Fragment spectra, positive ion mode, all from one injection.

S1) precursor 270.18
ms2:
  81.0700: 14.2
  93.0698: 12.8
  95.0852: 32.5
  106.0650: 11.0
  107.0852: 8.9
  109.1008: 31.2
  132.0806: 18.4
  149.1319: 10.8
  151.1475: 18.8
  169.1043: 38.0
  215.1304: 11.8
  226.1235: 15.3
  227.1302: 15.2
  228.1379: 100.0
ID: By mass alone: 109.1008 C8H13+, 106.0650 C7H8N+, 95.0852 C7H11+, 93.0698 C7H9+, 81.0700 C6H9+. No confident formula. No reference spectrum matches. Observed at 627 s.

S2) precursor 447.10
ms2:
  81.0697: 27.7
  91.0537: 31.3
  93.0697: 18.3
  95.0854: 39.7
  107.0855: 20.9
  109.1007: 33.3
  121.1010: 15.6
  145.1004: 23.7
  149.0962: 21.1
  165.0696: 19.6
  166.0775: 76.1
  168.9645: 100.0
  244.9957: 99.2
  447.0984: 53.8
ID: By mass alone: 149.0962 C10H13O+, 109.1007 C8H13+, 95.0854 C7H11+, 91.0537 C7H7+, 81.0697 C6H9+. Often a marker: 91.0537 (benzyl or tropylium); isomers are possible. No confident formula. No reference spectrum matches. Observed at 641 s.

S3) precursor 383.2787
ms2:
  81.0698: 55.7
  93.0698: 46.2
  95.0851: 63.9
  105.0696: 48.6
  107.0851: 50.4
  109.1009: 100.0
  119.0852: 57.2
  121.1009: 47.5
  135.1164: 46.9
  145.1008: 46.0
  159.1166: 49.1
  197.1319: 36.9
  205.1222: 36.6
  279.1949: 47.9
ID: By mass alone: 119.0852 C9H11+, 109.1009 C8H13+, 107.0851 C8H11+, 95.0851 C7H11+, 81.0698 C6H9+. No confident formula. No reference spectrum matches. Observed at 634 s.
